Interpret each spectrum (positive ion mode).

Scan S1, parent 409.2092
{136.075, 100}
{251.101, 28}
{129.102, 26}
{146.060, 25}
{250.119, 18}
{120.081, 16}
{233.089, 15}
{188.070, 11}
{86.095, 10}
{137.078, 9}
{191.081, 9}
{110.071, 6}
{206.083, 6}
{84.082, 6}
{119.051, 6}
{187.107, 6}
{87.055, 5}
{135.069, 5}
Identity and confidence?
Fragment formulas: 146.060 C9H8NO+, 136.075 C8H10NO+, 129.102 C6H13N2O+. Likely formula C19H28N4O6 ([M+H]+, ion C19H29N4O6+). Likely class: Polypeptides. Eluted at 2.6 min.
Possible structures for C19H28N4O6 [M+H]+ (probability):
Asn-Tyr-Ile, CCC(C)C(NC(=O)C(Cc1ccc(O)cc1)NC(=O)C(N)CC(N)=O)C(=O)O (10%)
Asn-Tyr-Leu, CC(C)CC(NC(=O)C(Cc1ccc(O)cc1)NC(=O)C(N)CC(N)=O)C(=O)O (7%)
something else (83%)

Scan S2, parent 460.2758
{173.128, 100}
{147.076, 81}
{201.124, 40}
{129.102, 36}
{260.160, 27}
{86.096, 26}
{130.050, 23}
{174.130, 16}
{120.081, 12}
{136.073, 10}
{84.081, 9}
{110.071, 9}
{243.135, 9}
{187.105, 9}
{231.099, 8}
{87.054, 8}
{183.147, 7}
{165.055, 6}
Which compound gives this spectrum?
Main product ions: 201.124 C9H17N2O3+, 173.128 C8H17N2O2+, 147.076 C5H11N2O3+. Likely formula C20H37N5O7 ([M+H]+, ion C20H38N5O7+). Eluted at 2.7 min.

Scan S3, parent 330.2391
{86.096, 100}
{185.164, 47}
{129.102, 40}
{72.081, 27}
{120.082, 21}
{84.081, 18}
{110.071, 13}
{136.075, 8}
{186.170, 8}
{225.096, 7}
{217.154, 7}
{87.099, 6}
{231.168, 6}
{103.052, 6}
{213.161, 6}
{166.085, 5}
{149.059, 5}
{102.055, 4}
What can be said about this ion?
Fragment formulas: 185.164 C10H21N2O+, 129.102 C6H13N2O+, 86.096 C5H12N+. Likely formula C16H31N3O4 ([M+H]+, ion C16H32N3O4+). Eluted at 2.7 min.
Possible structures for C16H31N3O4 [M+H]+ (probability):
Leu-Val-Val, CC(C)CC(N)C(=O)NC(C(=O)NC(C(=O)O)C(C)C)C(C)C (11%)
Ile-Val-Val, CCC(C)C(N)C(=O)NC(C(=O)NC(C(=O)O)C(C)C)C(C)C (5%)
Val-Ile-Val, CCC(C)C(NC(=O)C(N)C(C)C)C(=O)NC(C(=O)O)C(C)C (5%)
Val-Leu-Val, CC(C)CC(NC(=O)C(N)C(C)C)C(=O)NC(C(=O)O)C(C)C (3%)
something else (76%)

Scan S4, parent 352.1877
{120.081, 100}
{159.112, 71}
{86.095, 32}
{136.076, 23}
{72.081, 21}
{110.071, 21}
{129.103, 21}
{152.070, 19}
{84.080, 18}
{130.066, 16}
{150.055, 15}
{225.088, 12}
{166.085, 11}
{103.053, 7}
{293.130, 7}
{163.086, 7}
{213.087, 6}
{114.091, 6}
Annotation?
Main product ions: 159.112 C7H15N2O2+, 136.076 C8H10NO+, 120.081 C8H10N+, 110.071 C5H8N3+, 86.095 C5H12N+, 72.081 C4H10N+. [M+H]+ of C17H25N3O5; a weak lead is Val-Ser-Phe, CC(C)C(N)C(=O)NC(CO)C(=O)NC(Cc1ccccc1)C(=O)O or something close to it. Eluted at 2.7 min.

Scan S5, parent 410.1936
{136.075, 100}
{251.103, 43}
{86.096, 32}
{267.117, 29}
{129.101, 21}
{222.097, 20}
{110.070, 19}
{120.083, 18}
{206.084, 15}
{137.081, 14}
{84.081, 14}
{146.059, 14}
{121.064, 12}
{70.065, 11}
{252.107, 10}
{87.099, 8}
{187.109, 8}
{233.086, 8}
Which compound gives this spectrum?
Likely formula C19H27N3O7 ([M+H]+, ion C19H28N3O7+). Likely class: Polypeptides. Eluted at 2.7 min.
Possible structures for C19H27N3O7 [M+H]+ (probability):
Asp-Tyr-Ile, CCC(C)C(NC(=O)C(Cc1ccc(O)cc1)NC(=O)C(N)CC(=O)O)C(=O)O (10%)
Asp-Tyr-Leu, CC(C)CC(NC(=O)C(Cc1ccc(O)cc1)NC(=O)C(N)CC(=O)O)C(=O)O (9%)
something else (81%)

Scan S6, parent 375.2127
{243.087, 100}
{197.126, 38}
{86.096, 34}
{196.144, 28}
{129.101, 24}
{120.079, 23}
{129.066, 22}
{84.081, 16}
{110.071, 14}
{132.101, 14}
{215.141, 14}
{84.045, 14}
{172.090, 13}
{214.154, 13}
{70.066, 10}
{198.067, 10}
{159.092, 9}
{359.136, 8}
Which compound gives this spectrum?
Best ion formula, uncertain: C17H31N2O7+. The call may need more than this one scan. Eluted at 2.8 min.

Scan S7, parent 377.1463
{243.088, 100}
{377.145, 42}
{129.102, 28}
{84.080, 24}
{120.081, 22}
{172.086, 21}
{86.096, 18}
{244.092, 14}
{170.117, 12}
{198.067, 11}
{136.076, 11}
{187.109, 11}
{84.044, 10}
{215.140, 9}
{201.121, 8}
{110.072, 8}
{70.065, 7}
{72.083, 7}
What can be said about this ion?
Peaks explained: 243.088 C12H11N4O2+, 129.102 C6H13N2O+. [M+H]+ of C17H20N4O6, probably Riboflavin, Cc1cc2nc3c(=O)[nH]c(=O)nc-3n(CC(O)C(O)C(O)CO)c2cc1C. Likely class: Pteridines and derivatives. Eluted at 2.8 min.
Possible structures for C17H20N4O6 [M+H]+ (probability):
Riboflavin, Cc1cc2nc3c(=O)[nH]c(=O)nc-3n(CC(O)C(O)C(O)CO)c2cc1C (78%)
Cc1cc2nc(-c3nnco3)c(=O)n(CC(O)C(O)C(O)CO)c2cc1C (7%)
Cc1cc2nc3[nH]c(=O)n(CC(O)C(O)C(O)CO)c(=O)c3nc2cc1C (5%)
something else (10%)

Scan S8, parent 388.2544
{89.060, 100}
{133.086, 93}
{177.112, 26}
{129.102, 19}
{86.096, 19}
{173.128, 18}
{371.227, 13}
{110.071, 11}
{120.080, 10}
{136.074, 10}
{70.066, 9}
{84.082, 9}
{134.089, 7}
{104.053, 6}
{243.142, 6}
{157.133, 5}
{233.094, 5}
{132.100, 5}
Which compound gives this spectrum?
Neutral losses: NH3 to 371.227. [M+NH4]+ of C16H34O9, probably Octaethylene glycol, OCCOCCOCCOCCOCCOCCOCCOCCO. A better scan would help confirm this. Eluted at 2.8 min.
Possible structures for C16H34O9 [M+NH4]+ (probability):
Octaethylene glycol, OCCOCCOCCOCCOCCOCCOCCOCCO (82%)
something else (18%)

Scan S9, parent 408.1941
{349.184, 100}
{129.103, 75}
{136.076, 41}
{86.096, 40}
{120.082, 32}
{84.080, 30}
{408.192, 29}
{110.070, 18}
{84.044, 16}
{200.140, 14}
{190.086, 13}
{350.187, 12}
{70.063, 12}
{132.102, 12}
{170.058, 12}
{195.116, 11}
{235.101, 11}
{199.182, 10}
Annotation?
By mass alone: 136.076 C8H10NO+, 132.102 C6H14NO2+, 129.103 C6H13N2O+, 86.096 C5H12N+, 84.044 C4H6NO+. No confident formula. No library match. Eluted at 2.8 min.

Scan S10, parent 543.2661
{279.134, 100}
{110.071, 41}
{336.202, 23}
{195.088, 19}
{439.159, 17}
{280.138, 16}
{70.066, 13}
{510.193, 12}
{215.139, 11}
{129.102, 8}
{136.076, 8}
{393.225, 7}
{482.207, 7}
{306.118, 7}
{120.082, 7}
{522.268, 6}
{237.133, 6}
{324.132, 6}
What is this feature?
By mass alone: 129.102 C6H13N2O+, 110.071 C5H8N3+, 70.066 C4H8N+. Tentative formulas, best first: C24H39N4O10+, score 0.09. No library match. Eluted at 2.9 min.

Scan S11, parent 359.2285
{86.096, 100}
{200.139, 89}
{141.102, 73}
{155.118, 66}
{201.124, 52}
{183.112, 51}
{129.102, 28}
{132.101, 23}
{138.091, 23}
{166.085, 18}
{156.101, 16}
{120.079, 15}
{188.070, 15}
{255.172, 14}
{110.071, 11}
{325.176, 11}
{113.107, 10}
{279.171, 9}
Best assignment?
Fragments: 200.139 C9H18N3O2+, 141.102 C7H13N2O+, 86.096 C5H12N+. [M+H]+ of C16H30N4O5; a weak lead is Asn-Leu-Ile, CCC(C)C(NC(=O)C(CC(C)C)NC(=O)C(N)CC(N)=O)C(=O)O or something close to it. Eluted at 2.9 min.

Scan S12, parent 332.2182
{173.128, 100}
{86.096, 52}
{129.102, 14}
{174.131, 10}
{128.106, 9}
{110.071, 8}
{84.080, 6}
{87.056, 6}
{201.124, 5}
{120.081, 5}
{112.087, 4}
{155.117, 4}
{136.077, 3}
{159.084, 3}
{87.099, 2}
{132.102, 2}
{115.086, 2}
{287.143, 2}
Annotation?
Assigned ions: 173.128 C8H17N2O2+, 129.102 C6H13N2O+, 86.096 C5H12N+. [M+H]+ of C15H29N3O5; a weak lead is Ser-Ile-Leu, CCC(C)C(NC(=O)C(N)CO)C(=O)NC(CC(C)C)C(=O)O or something close to it. Likely class: Carboxylic acids and derivatives. Eluted at 2.9 min.
Possible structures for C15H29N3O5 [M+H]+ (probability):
Ser-Ile-Ile, CCC(C)C(NC(=O)C(NC(=O)C(N)CO)C(C)CC)C(=O)O (16%)
Ser-Ile-Leu, CCC(C)C(NC(=O)C(N)CO)C(=O)NC(CC(C)C)C(=O)O (10%)
Ser-Leu-Leu, CC(C)CC(NC(=O)C(CC(C)C)NC(=O)C(N)CO)C(=O)O (4%)
Ser-Leu-Ile, CCC(C)C(NC(=O)C(CC(C)C)NC(=O)C(N)CO)C(=O)O (4%)
something else (66%)

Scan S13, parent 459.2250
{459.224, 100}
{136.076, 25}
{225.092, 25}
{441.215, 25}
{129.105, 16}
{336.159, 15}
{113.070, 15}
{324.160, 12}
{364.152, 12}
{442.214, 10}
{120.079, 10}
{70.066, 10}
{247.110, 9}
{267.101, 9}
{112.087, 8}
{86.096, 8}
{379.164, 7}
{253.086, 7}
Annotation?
Neutral losses: H2O to 441.215. By mass alone: 136.076 C8H10NO+, 113.070 C5H9N2O+, 112.087 C5H10N3+, 86.096 C5H12N+. No confident formula. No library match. Eluted at 2.9 min.

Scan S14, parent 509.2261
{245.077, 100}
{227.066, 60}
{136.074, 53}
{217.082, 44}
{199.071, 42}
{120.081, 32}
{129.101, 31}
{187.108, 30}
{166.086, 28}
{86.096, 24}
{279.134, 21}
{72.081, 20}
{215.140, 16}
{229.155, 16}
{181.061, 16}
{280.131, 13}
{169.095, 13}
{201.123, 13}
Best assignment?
Fragment formulas: 245.077 C9H13N2O6+, 227.066 C9H11N2O5+. Likely formula C23H32N4O9 ([M+H]+, ion C23H33N4O9+). Eluted at 2.9 min.
Possible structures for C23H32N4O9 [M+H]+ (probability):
CC(C)C(NC(=O)C(CC(=O)O)NC(=O)C(N)CCC(=O)O)C(=O)NC(Cc1ccccc1)C(=O)O (in silico) (17%)
something else (83%)

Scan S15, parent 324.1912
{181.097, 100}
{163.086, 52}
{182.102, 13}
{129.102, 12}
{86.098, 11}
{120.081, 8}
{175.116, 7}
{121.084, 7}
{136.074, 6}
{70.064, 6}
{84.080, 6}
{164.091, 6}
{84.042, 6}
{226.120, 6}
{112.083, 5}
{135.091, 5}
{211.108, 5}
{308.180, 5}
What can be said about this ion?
By mass alone: 163.086 C9H11N2O+, 135.091 C8H11N2+, 129.102 C6H13N2O+, 120.081 C8H10N+, 84.080 C5H10N+. Tentative formulas, best first: C16H26N3O4+, score 0.12. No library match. Eluted at 2.9 min.

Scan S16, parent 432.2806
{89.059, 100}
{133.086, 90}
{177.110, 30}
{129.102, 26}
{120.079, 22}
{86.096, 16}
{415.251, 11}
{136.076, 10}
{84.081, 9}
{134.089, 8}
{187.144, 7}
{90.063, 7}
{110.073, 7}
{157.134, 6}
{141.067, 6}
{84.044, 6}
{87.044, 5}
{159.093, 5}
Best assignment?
Main product ions: 133.086 C6H13O3+, 89.059 C4H9O2+, 87.044 C4H7O2+. [M+NH4]+ of C18H38O10, probably Nonaethylene glycol, OCCOCCOCCOCCOCCOCCOCCOCCOCCO. Likely class: Organooxygen compounds. Eluted at 3.0 min.
Possible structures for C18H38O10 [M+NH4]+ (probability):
Nonaethylene glycol, OCCOCCOCCOCCOCCOCCOCCOCCOCCO (80%)
something else (20%)

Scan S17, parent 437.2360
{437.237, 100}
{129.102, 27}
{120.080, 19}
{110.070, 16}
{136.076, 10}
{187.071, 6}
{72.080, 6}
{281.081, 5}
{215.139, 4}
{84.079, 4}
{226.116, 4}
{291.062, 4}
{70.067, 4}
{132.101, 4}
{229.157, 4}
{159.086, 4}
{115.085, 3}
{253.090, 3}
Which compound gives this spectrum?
By mass alone: 136.076 C8H10NO+, 129.102 C6H13N2O+, 120.080 C8H10N+, 72.080 C4H10N+. No confident formula. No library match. Eluted at 3.0 min.

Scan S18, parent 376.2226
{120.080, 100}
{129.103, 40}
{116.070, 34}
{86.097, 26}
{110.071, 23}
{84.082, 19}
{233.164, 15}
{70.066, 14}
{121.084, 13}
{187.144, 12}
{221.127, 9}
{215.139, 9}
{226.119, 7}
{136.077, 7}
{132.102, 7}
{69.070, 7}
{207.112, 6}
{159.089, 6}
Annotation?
Best ion formula, uncertain: C20H30N3O4+. A better scan would help confirm this. Eluted at 3.1 min.
Possible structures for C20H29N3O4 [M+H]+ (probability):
Leu-Phe-Pro, CC(C)CC(N)C(=O)NC(Cc1ccccc1)C(=O)N1CCCC1C(=O)O (25%)
Ile-Phe-Pro, CCC(C)C(N)C(=O)NC(Cc1ccccc1)C(=O)N1CCCC1C(=O)O (6%)
Phe-Leu-Pro, CC(C)CC(NC(=O)C(N)Cc1ccccc1)C(=O)N1CCCC1C(=O)O (4%)
Phe-Ile-Pro, CCC(C)C(NC(=O)C(N)Cc1ccccc1)C(=O)N1CCCC1C(=O)O (3%)
something else (62%)

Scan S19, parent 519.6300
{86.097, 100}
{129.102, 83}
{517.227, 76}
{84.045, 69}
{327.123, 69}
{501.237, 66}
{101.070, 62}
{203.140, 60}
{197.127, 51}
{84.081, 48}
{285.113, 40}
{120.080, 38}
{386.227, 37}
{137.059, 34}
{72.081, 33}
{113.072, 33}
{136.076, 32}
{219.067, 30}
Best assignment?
By mass alone: 136.076 C8H10NO+, 129.102 C6H13N2O+, 101.070 C4H9N2O+, 86.097 C5H12N+, 84.045 C4H6NO+, 72.081 C4H10N+. No confident formula. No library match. Eluted at 3.1 min.

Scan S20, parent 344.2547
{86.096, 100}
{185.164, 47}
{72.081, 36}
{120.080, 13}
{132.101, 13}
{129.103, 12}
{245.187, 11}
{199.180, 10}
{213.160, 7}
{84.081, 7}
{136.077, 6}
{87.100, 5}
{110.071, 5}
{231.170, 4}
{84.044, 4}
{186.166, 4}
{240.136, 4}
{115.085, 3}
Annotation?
Fragments: 185.164 C10H21N2O+, 86.096 C5H12N+. [M+H]+ of C17H33N3O4; a weak lead is Val-Leu-Ile, CCC(C)C(NC(=O)C(CC(C)C)NC(=O)C(N)C(C)C)C(=O)O or something close to it. Likely class: Polypeptides. Eluted at 3.2 min.
Possible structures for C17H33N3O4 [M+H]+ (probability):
Val-Ile-Ile, CCC(C)C(NC(=O)C(NC(=O)C(N)C(C)C)C(C)CC)C(=O)O (6%)
Val-Ile-Leu, CCC(C)C(NC(=O)C(N)C(C)C)C(=O)NC(CC(C)C)C(=O)O (4%)
Val-Leu-Ile, CCC(C)C(NC(=O)C(CC(C)C)NC(=O)C(N)C(C)C)C(=O)O (3%)
something else (87%)

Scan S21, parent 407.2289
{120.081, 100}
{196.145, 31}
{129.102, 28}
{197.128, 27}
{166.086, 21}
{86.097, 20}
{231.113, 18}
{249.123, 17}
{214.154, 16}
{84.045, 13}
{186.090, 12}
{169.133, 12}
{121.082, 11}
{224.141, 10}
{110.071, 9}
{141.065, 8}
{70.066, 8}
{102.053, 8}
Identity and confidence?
Peaks explained: 196.145 C10H18N3O+, 120.081 C8H10N+. [M+H]+ of C20H30N4O5; a weak lead is Gln-Leu-Phe, CC(C)CC(NC(=O)C(N)CCC(N)=O)C(=O)NC(Cc1ccccc1)C(=O)O or something close to it. Likely class: Polypeptides. Eluted at 3.2 min.
Possible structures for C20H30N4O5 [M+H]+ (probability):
Gln-Leu-Phe, CC(C)CC(NC(=O)C(N)CCC(N)=O)C(=O)NC(Cc1ccccc1)C(=O)O (23%)
Gln-Ile-Phe, CCC(C)C(NC(=O)C(N)CCC(N)=O)C(=O)NC(Cc1ccccc1)C(=O)O (11%)
something else (66%)

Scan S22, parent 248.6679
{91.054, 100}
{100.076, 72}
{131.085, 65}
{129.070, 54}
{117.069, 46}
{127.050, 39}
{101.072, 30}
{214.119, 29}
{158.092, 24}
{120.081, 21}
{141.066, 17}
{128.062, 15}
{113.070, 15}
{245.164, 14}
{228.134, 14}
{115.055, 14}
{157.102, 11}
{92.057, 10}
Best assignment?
No confident formula. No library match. Eluted at 3.2 min.

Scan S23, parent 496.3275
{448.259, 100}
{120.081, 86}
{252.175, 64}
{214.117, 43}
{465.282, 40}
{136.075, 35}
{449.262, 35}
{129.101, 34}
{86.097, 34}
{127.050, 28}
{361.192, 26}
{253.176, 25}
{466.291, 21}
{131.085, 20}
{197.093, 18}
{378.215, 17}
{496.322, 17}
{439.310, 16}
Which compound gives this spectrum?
Assigned ions: 252.175 C18H22N+, 136.075 C8H10NO+, 129.101 C6H13N2O+, 120.081 C8H10N+. Best ion formula, uncertain: C28H42N5O3+. Eluted at 3.2 min.

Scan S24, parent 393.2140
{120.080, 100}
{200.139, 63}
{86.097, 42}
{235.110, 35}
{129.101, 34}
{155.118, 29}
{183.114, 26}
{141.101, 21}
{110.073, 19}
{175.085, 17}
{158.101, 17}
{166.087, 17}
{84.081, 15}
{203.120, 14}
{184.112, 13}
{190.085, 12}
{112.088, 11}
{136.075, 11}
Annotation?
Fragments: 200.139 C9H18N3O2+, 120.080 C8H10N+, 86.097 C5H12N+. [M+H]+ of C19H28N4O5; a weak lead is Leu-Asn-Phe, CC(C)CC(N)C(=O)NC(CC(N)=O)C(=O)NC(Cc1ccccc1)C(=O)O or something close to it. Likely class: Polypeptides. Eluted at 3.2 min.

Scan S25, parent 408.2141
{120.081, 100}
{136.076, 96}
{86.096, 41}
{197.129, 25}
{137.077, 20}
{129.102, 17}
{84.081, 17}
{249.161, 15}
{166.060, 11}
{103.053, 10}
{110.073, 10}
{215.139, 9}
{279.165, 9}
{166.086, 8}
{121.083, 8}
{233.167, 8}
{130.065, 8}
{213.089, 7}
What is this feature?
Main product ions: 136.076 C8H10NO+, 120.081 C8H10N+. Likely formula C20H29N3O6 ([M+H]+, ion C20H30N3O6+). Eluted at 3.3 min.

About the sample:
Organism or sample type: Homo sapiens
Instrument: maXis
Preparation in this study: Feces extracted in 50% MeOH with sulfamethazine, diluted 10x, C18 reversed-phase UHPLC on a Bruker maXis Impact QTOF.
Material: feces
Extract: 50% methanol
Treatment: with buffer
Method: C18 RP-UHPLC, Bruker maXis Impact
Clinical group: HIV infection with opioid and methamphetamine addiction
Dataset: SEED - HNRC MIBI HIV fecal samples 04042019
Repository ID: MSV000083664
